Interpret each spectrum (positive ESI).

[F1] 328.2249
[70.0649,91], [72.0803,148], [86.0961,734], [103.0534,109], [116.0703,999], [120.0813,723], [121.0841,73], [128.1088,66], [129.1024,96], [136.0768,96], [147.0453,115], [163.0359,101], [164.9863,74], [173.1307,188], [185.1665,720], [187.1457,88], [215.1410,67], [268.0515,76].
[M+H]+ of C16H29N3O4; a weak lead is Ile-Val-Pro, CCC(C)C(N)C(=O)NC(C(=O)N1CCCC1C(=O)O)C(C)C or something close to it. Class: Carboxylic acids and derivatives. RT = 2.2 min.
Annotated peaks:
- 70.0649 = C4H8N+
- 72.0803 = C4H10N+
- 86.0961 = C5H12N+
- 103.0534 = C8H7+
- 116.0703 = C5H10NO2+
- 120.0813 = C8H10N+
- 129.1024 = C6H13N2O+
- 136.0768 = C8H10NO+
Chance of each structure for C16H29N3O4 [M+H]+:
- 0.07 Leu-Val-Pro, CC(C)CC(N)C(=O)NC(C(=O)N1CCCC1C(=O)O)C(C)C
- 0.05 Val-Leu-Pro, CC(C)CC(NC(=O)C(N)C(C)C)C(=O)N1CCCC1C(=O)O
- 0.04 Ile-Val-Pro, CCC(C)C(N)C(=O)NC(C(=O)N1CCCC1C(=O)O)C(C)C
- 0.84 not listed

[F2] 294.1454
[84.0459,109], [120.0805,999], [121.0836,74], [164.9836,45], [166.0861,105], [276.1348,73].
Tentative composition C14H20N3O4+. This ion alone may not settle the call. RT = 0.9 min.
Annotated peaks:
- 120.0805 = C8H10N+
- 166.0861 = C9H12NO2+
- 276.1348 = C14H18N3O3+ (loss of H2O)

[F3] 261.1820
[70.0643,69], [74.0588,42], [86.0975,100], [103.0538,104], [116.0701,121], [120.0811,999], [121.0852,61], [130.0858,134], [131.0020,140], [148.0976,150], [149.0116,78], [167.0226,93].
Tentative composition C12H25N2O4+. This ion alone may not settle the call. RT = 2.5 min.
Annotated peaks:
- 70.0643 = C4H8N+
- 103.0538 = C8H7+
- 116.0701 = C5H10NO2+
- 120.0811 = C8H10N+
- 130.0858 = C6H12NO2+
- 148.0976 = C6H14NO3+

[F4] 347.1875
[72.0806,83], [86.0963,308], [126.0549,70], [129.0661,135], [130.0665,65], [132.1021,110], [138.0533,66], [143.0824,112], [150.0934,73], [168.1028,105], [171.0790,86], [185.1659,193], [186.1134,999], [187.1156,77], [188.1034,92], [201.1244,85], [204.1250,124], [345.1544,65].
Low-mass fragments fit 132.1021 C6H14NO2+, 129.0661 C5H9N2O2+, 126.0549 C6H8NO2+, 86.0963 C5H12N+, 72.0806 C4H10N+. RT = 0.7 min

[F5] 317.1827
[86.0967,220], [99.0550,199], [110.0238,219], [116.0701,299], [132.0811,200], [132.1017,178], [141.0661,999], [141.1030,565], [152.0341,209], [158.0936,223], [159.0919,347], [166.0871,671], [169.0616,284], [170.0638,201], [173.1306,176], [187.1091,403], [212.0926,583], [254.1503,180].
Ion C13H25N4O5+, likely [M+H]+ of C13H24N4O5; structure open. RT = 0.7 min.
Annotated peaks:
- 86.0967 = C5H12N+
- 99.0550 = C4H7N2O+
- 110.0238 = C5H4NO2+
- 116.0701 = C5H10NO2+
- 132.0811 = C9H10N+
- 132.1017 = C6H14NO2+
- 141.0661 = C6H9N2O2+
- 141.1030 = C7H13N2O+
- 152.0341 = C7H6NO3+
- 159.0919 = C10H11N2+
- 166.0871 = C9H12NO2+
- 169.0616 = C7H9N2O3+
- 212.0926 = C10H14NO4+
- 254.1503 = C12H20N3O3+ (loss of CH5NO2)
Chance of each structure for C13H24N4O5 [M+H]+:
- 0.10 Ala-Asn-Ile, CCC(C)C(NC(=O)C(CC(N)=O)NC(=O)C(C)N)C(=O)O
- 0.04 Ala-Asn-Leu, CC(C)CC(NC(=O)C(CC(N)=O)NC(=O)C(C)N)C(=O)O
- 0.86 not listed

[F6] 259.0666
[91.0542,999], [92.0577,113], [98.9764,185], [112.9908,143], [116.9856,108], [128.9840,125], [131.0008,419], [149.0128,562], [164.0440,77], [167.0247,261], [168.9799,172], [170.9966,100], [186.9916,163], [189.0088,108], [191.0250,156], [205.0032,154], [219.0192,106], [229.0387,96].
No confident match or formula. RT = 2.9 min

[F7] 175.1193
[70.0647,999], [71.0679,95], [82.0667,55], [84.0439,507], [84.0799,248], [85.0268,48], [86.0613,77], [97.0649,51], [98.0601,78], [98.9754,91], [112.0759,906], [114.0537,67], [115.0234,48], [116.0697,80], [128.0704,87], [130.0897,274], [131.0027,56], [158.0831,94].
[M+H]+ of C6H14N4O2, probably Arginine, NC(N)=NCCCC(N)C(=O)O. Class: Carboxylic acids and derivatives. RT = 0.3 min.
Annotated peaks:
- 70.0647 = C4H8N+
- 84.0439 = C4H6NO+ (loss of C2H9N3O)
- 84.0799 = C5H10N+ (loss of CH5N3O2)
- 98.0601 = C5H8NO+ (loss of CH7N3O)
Chance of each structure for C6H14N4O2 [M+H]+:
- 0.72 Arginine, NC(N)=NCCCC(N)C(=O)O
- 0.28 not listed

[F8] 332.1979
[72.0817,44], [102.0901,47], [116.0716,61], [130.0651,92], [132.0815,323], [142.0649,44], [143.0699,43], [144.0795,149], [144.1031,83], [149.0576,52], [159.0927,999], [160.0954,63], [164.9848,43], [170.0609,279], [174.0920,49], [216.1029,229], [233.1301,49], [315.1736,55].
Low-mass fragments fit 132.0815 C9H10N+, 130.0651 C9H8N+. RT = 3.8 min

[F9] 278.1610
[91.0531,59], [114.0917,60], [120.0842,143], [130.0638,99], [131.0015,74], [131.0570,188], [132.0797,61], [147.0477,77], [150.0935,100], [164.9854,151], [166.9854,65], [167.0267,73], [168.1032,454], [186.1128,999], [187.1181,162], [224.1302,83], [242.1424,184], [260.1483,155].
Precursor loses H2O to 260.1483. Low-mass fragments fit 114.0917 C6H12NO+. RT = 1.2 min

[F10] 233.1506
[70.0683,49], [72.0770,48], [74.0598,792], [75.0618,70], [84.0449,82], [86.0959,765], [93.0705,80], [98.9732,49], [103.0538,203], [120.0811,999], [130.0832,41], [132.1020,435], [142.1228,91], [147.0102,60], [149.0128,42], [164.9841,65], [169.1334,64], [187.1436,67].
[M+H]+ of C10H20N2O4; a weak lead is Threonylleucine, CC(C)CC(NC(=O)C(N)C(C)O)C(=O)O or something close to it. Class: Carboxylic acids and derivatives. RT = 0.6 min.
Annotated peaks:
- 74.0598 = C3H8NO+
- 84.0449 = C4H6NO+
- 86.0959 = C5H12N+
- 93.0705 = C7H9+
- 103.0538 = C8H7+
- 120.0811 = C8H10N+
- 132.1020 = C6H14NO2+
- 142.1228 = C8H16NO+ (loss of C2H5NO3)
- 169.1334 = C9H17N2O+ (loss of CH2O2 + H2O)
- 187.1436 = C9H19N2O2+ (loss of CH2O2)
Chance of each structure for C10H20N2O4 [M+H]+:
- 0.48 Threonylleucine, CC(C)CC(NC(=O)C(N)C(C)O)C(=O)O
- 0.07 Thr-Ile, CCC(C)C(NC(=O)C(N)C(C)O)C(=O)O
- 0.45 not listed

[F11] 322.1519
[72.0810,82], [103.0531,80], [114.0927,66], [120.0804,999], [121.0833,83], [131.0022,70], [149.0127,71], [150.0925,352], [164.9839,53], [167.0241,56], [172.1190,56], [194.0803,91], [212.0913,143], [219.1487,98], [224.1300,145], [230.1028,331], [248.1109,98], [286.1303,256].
Precursor loses 2 H2O to 286.1303. Low-mass fragments fit 172.1190 C6H14N5O+, 120.0804 C8H10N+, 72.0810 C4H10N+. RT = 1.1 min

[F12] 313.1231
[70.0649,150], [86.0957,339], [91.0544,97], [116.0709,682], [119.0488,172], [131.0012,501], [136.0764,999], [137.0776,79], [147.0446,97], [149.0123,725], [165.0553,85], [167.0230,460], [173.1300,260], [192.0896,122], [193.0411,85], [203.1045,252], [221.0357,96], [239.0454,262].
Low-mass fragments fit 136.0764 C8H10NO+, 116.0709 C5H10NO2+, 91.0544 C7H7+, 70.0649 C4H8N+. RT = 0.9 min

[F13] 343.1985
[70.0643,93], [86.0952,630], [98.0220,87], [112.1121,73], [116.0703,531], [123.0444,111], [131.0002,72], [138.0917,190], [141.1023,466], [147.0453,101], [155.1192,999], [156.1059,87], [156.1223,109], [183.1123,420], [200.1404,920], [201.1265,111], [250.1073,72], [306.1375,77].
Ion C15H27N4O5+, likely [M+H]+ of C15H26N4O5; structure open. Class: Carboxylic acids and derivatives. RT = 1.7 min.
Annotated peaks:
- 70.0643 = C4H8N+
- 112.1121 = C7H14N+
- 116.0703 = C5H10NO2+
- 123.0444 = C7H7O2+
- 138.0917 = C8H12NO+
- 141.1023 = C7H13N2O+
- 183.1123 = C9H15N2O2+
- 200.1404 = C9H18N3O2+
- 201.1265 = C12H15N3+•
- 250.1073 = C13H16NO4+ (loss of C2H11N3O)
Chance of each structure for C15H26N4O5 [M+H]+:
- 0.15 Asn-Ile-Pro, CCC(C)C(NC(=O)C(N)CC(N)=O)C(=O)N1CCCC1C(=O)O
- 0.03 Asn-Leu-Pro, CC(C)CC(NC(=O)C(N)CC(N)=O)C(=O)N1CCCC1C(=O)O
- 0.82 not listed

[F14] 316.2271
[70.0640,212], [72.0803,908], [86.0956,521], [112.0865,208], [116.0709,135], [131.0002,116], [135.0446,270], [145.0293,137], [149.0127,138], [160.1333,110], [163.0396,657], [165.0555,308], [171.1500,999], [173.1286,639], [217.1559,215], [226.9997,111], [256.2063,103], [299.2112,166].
Low-mass fragments fit 160.1333 C8H18NO2+, 116.0709 C5H10NO2+, 112.0865 C5H10N3+, 72.0803 C4H10N+. RT = 2.1 min

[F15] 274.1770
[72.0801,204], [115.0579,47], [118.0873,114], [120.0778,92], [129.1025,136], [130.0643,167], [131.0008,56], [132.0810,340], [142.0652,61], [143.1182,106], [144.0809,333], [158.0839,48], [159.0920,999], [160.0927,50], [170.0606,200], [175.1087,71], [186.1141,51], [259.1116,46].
Tentative composition C12H24N3O4+. RT = 1.1 min.
Annotated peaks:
- 72.0801 = C4H10N+
- 118.0873 = C5H12NO2+
- 129.1025 = C6H13N2O+
- 130.0643 = C9H8N+
- 132.0810 = C9H10N+
- 142.0652 = C10H8N+
- 143.1182 = C7H15N2O+
- 144.0809 = C10H10N+
- 159.0920 = C10H11N2+
- 175.1087 = C7H15N2O3+ (loss of C5H9NO)

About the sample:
Sample origin: Malus domestica
Mass spectrometer: maXis
Preparation in this study: Methanol-water or ethanol-water extraction with internal standards (sulfa drugs); C18 reversed-phase UHPLC, Bruker maXis Impact QTOF, positive electrospray, LC-MS/MS.
This injection: strain: Granny; method: maXis Impact HD, C18, positive; material: apple cider; extract: ethanol-water (9:1)
Keywords: apple cider
